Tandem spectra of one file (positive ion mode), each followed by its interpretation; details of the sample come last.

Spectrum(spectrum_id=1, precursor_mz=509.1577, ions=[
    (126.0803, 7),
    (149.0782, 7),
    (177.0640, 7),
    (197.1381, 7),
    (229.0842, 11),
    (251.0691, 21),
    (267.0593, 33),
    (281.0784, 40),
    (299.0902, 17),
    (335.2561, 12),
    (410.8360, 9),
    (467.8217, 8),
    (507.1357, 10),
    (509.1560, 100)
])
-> Ion formula probably C29H26NaO7+. This scan alone may not settle the call. tR 392 s.

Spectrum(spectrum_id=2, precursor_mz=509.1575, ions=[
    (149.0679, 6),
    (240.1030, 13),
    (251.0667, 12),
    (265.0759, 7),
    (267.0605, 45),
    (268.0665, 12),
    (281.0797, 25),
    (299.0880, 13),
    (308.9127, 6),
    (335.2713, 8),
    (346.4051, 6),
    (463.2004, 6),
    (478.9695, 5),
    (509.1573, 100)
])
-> Ion formula probably C29H26NaO7+. This scan alone may not settle the call. tR 391 s.
Peak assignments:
  509.1573 C29H26NaO7+ precursor
  299.0880 C15H16NaO5+
  267.0605 C14H12NaO4+
  251.0667 C14H12NaO3+

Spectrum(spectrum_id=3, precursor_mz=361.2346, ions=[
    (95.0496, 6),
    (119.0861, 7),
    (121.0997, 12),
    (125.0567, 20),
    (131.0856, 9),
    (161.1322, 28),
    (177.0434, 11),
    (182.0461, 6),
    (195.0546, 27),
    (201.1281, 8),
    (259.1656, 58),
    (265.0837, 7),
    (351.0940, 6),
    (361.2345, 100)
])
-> Ion formula probably C20H34NaO4+. tR 402 s.
Peak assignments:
  361.2345 C20H34NaO4+ precursor
  259.1656 C15H24NaO2+ loss of C5H10O2
  161.1322 C12H17+
  131.0856 C10H11+
  125.0567 C5H10NaO2+
  119.0861 C9H11+
  95.0496 C6H7O+

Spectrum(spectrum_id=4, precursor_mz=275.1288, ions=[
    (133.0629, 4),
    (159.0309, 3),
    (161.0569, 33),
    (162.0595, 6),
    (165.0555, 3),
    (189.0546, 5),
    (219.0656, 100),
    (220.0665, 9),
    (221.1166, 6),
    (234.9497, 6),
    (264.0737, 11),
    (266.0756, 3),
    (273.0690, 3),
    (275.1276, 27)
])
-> Likely formula C16H18O4 ([M+H]+, ion C16H19O4+). This scan alone may not settle the call. tR 405 s.
Peak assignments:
  275.1276 C16H19O4+ precursor
  221.1166 C13H17O3+ loss of C3H2O
  219.0656 C12H11O4+ loss of C4H8
  189.0546 C11H9O3+ loss of C5H10O
Candidates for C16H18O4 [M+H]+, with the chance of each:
  Coumurrayin, COc1cc(OC)c2ccc(=O)oc2c1CC=C(C)C (0.25)
  COc1ccc2oc(=O)c(CC=C(C)C)c(O)c2c1C (0.03)
  not listed (0.72)

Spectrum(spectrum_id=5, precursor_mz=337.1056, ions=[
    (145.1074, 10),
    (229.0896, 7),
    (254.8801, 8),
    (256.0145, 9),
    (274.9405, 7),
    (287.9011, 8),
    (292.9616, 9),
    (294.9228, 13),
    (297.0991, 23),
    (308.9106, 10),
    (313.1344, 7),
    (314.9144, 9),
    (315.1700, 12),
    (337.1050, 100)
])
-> Ion formula probably C18H18NaO5+. Another ion of the same compound would help confirm this. tR 375 s.

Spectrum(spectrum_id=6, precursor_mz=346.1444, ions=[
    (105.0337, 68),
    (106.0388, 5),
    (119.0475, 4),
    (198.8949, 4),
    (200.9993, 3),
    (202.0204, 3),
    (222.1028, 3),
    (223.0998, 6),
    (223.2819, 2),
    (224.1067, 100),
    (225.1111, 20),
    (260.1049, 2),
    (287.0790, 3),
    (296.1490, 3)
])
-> Likely formula C22H19NO3 ([M+H]+, ion C22H20NO3+). tR 376 s.
Peak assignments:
  224.1067 C15H14NO+ loss of C7H6O2
  105.0337 C7H5O+
Candidates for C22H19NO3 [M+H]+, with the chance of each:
  (2-benzamido-1-phenylethyl) benzoate, O=C(NCC(OC(=O)c1ccccc1)c1ccccc1)c1ccccc1 (0.30)
  not listed (0.70)

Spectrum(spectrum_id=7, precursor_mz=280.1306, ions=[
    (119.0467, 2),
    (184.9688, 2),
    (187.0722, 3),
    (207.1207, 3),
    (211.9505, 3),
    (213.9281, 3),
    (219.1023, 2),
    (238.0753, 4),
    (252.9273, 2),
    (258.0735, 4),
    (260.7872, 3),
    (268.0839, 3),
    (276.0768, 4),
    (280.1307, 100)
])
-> Composition C16H19NNaO2+; not identified further. Another ion of the same compound would help confirm this. tR 377 s.

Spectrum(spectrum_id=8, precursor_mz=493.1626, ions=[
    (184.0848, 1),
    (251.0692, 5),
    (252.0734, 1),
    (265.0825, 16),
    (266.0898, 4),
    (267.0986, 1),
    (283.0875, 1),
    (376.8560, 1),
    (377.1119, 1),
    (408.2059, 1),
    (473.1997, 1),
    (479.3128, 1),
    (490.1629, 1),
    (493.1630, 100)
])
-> Likely formula C29H26O6 ([M+Na]+, ion C29H26NaO6+). Likely class: Coumarins and derivatives. tR 405 s.
Peak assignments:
  493.1630 C29H26NaO6+ precursor
  267.0986 C15H16NaO3+
  265.0825 C15H14NaO3+

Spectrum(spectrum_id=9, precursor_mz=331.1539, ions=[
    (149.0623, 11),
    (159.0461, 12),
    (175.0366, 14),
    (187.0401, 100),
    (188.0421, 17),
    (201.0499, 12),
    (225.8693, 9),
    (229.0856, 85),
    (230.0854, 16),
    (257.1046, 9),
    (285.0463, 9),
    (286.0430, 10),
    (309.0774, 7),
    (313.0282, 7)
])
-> Likely formula C19H22O5 ([M+H]+, ion C19H23O5+). Likely class: Coumarins and derivatives. tR 411 s.
Peak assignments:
  229.0856 C14H13O3+ loss of C5H10O2
  187.0401 C11H7O3+ loss of C8H16O2
Candidates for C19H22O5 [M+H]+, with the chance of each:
  CCC(C)C(=O)OC(C)(C)C1Cc2c(ccc3ccc(=O)oc23)O1 (0.14)
  columbianetin isovalerate, CC(C)CC(=O)OC(C)(C)C1Cc2c(ccc3ccc(=O)oc23)O1 (0.12)
  CC(C)CC(=O)OC(C)(C)C1Cc2cc3ccc(=O)oc3cc2O1 (0.05)
  CCC(C)C(=O)OC1Cc2c(ccc3ccc(=O)oc23)OC1(C)C (0.03)
  not listed (0.66)

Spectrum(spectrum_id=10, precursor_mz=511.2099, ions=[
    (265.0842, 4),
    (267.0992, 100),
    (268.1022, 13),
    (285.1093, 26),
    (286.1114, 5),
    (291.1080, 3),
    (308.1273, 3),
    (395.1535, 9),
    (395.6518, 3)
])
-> Ion formula probably C30H32NaO6+. tR 402 s.

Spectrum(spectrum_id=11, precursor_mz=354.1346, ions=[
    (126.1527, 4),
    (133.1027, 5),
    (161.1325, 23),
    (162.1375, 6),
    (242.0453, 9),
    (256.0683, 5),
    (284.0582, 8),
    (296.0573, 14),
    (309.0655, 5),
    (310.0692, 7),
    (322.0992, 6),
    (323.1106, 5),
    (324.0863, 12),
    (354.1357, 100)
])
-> Ion formula probably C20H20NO5+. This scan alone may not settle the call. tR 403 s.

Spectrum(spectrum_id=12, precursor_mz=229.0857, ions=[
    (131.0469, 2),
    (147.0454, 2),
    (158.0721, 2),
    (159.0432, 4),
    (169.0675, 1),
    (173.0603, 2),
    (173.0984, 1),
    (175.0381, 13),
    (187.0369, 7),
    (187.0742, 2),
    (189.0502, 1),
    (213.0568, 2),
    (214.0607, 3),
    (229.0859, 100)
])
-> Likely formula C14H12O3 ([M+H]+, ion C14H13O3+). Likely class: Coumarins and derivatives. This scan alone may not settle the call. tR 391 s.
Peak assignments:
  229.0859 C14H13O3+ precursor
  187.0742 C12H11O2+ loss of C2H2O
  175.0381 C10H7O3+ loss of C4H6
  173.0603 C11H9O2+ loss of C3H4O
  159.0432 C10H7O2+ loss of C4H6O
  147.0454 C9H7O2+ loss of C5H6O
Candidates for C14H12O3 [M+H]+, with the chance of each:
  Seselin, CC1(C)C=Cc2c(ccc3ccc(=O)oc23)O1 (0.08)
  angenomalin, C=C(C)C1Cc2c(ccc3ccc(=O)oc23)O1 (0.07)
  not listed (0.85)

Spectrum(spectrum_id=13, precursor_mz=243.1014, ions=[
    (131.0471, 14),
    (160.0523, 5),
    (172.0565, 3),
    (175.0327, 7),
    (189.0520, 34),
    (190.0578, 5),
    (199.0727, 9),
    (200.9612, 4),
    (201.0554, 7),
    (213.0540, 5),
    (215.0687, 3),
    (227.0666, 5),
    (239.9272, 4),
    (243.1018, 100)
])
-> Composition C15H15O3+; not identified further. May be an in-source fragment. tR 393 s.

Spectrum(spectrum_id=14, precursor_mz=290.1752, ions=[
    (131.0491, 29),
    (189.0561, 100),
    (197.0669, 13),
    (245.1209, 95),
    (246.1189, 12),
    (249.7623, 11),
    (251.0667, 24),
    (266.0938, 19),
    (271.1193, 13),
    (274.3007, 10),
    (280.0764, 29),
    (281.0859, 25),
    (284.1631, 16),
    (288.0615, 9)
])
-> Ion formula probably C17H24NO3+. Much of the strong signal is not assigned to this ion. tR 379 s.

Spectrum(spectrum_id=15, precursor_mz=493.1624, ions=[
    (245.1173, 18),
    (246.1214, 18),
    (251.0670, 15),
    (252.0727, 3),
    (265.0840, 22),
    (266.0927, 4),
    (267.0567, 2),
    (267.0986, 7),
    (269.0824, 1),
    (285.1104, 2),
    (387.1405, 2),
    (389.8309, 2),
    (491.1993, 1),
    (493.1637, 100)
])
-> Likely formula C29H26O6 ([M+Na]+, ion C29H26NaO6+). This scan alone may not settle the call. tR 402 s.
Peak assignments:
  493.1637 C29H26NaO6+ precursor
  387.1405 C28H19O2+ loss of CH7NaO4
  269.0824 C16H13O4+
  267.0986 C15H16NaO3+
  251.0670 C14H12NaO3+
  245.1173 C15H17O3+

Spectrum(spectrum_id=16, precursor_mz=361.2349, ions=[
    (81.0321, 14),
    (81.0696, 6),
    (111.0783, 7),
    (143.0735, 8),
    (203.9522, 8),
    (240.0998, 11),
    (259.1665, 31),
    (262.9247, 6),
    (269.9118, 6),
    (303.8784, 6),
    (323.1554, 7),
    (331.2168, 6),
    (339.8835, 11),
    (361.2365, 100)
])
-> Ion formula probably C20H34NaO4+. tR 393 s.

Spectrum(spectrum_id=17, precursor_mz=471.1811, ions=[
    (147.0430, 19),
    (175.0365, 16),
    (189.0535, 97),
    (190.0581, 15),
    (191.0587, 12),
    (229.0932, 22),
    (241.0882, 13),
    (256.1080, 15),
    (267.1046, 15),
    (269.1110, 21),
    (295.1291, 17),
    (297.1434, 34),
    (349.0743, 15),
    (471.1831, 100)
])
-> Composition C29H27O6+; not identified further. This scan alone may not settle the call. tR 414 s.

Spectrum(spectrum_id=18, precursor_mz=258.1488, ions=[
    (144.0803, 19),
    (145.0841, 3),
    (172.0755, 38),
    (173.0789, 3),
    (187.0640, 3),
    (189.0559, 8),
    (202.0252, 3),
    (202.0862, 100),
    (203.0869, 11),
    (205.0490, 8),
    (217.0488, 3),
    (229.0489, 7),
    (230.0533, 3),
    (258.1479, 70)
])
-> Likely formula C16H19NO2 ([M+H]+, ion C16H20NO2+). Likely class: Quinolines and derivatives. tR 378 s.
Peak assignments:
  258.1479 C16H20NO2+ precursor
  202.0862 C12H12NO2+ loss of C4H8
  172.0755 C11H10NO+ loss of C5H10O
  144.0803 C10H10N+ loss of C6H10O2
Candidates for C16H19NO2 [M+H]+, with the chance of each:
  4-methoxy-1-methyl-3-(3-methylbut-2-enyl)quinolin-2-one, COc1c(CC=C(C)C)c(=O)n(C)c2ccccc12 (0.31)
  not listed (0.69)

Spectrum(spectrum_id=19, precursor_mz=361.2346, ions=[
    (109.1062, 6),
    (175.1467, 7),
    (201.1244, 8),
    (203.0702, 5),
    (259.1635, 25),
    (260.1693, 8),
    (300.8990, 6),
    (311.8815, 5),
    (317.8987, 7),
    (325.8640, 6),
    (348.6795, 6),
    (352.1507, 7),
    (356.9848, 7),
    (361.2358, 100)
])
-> Ion formula probably C20H34NaO4+. This scan alone may not settle the call. tR 392 s.

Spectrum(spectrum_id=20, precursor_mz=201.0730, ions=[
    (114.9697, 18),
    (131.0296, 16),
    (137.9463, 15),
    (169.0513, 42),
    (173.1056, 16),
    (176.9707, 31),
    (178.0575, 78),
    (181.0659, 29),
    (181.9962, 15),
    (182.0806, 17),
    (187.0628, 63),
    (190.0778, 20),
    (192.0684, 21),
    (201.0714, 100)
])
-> Neutral losses: HF to 181.0659. tR 398 s.

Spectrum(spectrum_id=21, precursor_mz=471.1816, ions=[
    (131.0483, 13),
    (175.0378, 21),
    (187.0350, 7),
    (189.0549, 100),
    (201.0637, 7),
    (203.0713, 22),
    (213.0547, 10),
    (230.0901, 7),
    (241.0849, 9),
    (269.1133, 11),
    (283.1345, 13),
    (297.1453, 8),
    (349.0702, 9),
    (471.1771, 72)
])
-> Likely formula C29H26O6 ([M+H]+, ion C29H27O6+). Likely class: Coumarins and derivatives. tR 416 s.
Peak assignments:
  471.1771 C29H27O6+ precursor
  349.0702 C20H13O6+ loss of C9H14
  283.1345 C18H19O3+ loss of C11H8O3
  241.0849 C15H13O3+
  213.0547 C13H9O3+
  203.0713 C12H11O3+
  189.0549 C11H9O3+
  175.0378 C10H7O3+
  131.0483 C9H7O+

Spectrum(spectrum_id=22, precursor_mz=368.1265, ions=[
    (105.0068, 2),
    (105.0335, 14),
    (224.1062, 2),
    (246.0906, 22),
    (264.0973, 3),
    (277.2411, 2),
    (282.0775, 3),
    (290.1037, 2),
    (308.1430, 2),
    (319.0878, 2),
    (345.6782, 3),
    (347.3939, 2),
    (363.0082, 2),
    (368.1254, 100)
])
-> Likely formula C22H19NO3 ([M+Na]+, ion C22H19NNaO3+). Another ion of the same compound would help confirm this. tR 375 s.
Peak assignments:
  368.1254 C22H19NNaO3+ precursor
  264.0973 C15H15NNaO2+ loss of C7H4O
  105.0335 C7H5O+

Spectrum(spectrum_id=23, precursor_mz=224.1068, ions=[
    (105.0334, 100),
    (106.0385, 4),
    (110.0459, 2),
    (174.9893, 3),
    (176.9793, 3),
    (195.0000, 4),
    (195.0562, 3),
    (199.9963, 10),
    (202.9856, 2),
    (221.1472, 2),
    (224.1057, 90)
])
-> Composition C15H14NO+; not identified further. This scan alone may not settle the call. tR 376 s.
Peak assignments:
  224.1057 C15H14NO+ precursor
  105.0334 C7H5O+ loss of C8H9N

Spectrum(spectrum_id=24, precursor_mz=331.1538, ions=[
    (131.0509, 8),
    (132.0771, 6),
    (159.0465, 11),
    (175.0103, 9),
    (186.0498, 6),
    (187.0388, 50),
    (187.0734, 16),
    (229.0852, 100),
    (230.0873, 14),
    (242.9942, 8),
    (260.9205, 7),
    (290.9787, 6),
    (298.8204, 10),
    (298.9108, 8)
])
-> Likely formula C19H22O5 ([M+H]+, ion C19H23O5+). Likely class: Coumarins and derivatives. tR 413 s.
Peak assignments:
  229.0852 C14H13O3+ loss of C5H10O2
  187.0734 C12H11O2+ loss of C7H12O3
  187.0388 C11H7O3+ loss of C8H16O2
Candidates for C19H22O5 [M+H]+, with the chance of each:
  columbianetin isovalerate, CC(C)CC(=O)OC(C)(C)C1Cc2c(ccc3ccc(=O)oc23)O1 (0.15)
  CCC(C)C(=O)OC(C)(C)C1Cc2c(ccc3ccc(=O)oc23)O1 (0.05)
  not listed (0.80)

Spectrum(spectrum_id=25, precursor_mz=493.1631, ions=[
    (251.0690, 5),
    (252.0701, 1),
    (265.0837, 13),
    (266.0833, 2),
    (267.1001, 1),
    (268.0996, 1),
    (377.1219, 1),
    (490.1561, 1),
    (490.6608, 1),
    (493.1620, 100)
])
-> Likely formula C29H26O6 ([M+Na]+, ion C29H26NaO6+). Likely class: Coumarins and derivatives. tR 404 s.

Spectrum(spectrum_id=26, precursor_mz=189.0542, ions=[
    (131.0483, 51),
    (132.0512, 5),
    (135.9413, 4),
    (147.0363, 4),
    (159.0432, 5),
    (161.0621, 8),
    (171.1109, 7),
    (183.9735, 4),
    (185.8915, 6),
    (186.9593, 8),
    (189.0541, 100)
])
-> Likely formula C11H8O3 ([M+H]+, ion C11H9O3+). This scan alone may not settle the call. tR 381 s.
Peak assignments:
  189.0541 C11H9O3+ precursor
  159.0432 C10H7O2+ loss of CH2O
  131.0483 C9H7O+ loss of C2H2O2

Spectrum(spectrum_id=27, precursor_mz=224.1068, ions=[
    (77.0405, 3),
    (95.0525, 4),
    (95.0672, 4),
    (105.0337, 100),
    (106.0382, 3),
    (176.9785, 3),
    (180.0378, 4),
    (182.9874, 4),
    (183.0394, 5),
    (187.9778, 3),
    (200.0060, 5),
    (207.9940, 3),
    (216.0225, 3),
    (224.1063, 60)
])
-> Composition C15H14NO+; not identified further. This scan alone may not settle the call. tR 376 s.
Peak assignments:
  224.1063 C15H14NO+ precursor
  105.0337 C7H5O+ loss of C8H9N

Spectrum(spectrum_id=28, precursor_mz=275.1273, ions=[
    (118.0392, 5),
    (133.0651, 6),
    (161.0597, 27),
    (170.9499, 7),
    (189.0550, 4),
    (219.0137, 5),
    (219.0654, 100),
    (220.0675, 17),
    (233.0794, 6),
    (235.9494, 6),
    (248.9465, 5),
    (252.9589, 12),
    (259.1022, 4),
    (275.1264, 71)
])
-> Likely formula C16H18O4 ([M+H]+, ion C16H19O4+). This scan alone may not settle the call. tR 407 s.
Peak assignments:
  275.1264 C16H19O4+ precursor
  233.0794 C13H13O4+ loss of C3H6
  219.0654 C12H11O4+ loss of C4H8
  189.0550 C11H9O3+ loss of C5H10O
  161.0597 C10H9O2+ loss of C6H10O2
  133.0651 C9H9O+ loss of C7H10O3
Candidates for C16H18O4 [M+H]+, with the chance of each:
  Coumurrayin, COc1cc(OC)c2ccc(=O)oc2c1CC=C(C)C (0.25)
  COc1ccc2oc(=O)c(CC=C(C)C)c(O)c2c1C (0.03)
  not listed (0.72)

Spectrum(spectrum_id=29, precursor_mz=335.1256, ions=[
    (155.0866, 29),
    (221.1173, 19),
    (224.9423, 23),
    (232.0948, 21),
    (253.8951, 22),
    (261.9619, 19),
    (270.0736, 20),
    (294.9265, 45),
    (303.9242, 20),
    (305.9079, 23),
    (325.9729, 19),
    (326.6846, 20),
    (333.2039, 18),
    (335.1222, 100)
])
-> Composition C19H20NaO4+; not identified further. Another ion of the same compound would help confirm this. Much of the strong signal is not assigned to this ion. tR 410 s.

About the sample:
Species: Citrus sinensis
Instrument: maXis 4G
Preparation in this study: Plant tissue extracted with ethanol; LC-MS on a Bruker maXis 4G QTOF, samples run in plates.
Sample metadata: strain: Parson Brown; hlb disease rating: 3; material: Roots; health: Sick; genotype: rootstock: Sour Orange
Project: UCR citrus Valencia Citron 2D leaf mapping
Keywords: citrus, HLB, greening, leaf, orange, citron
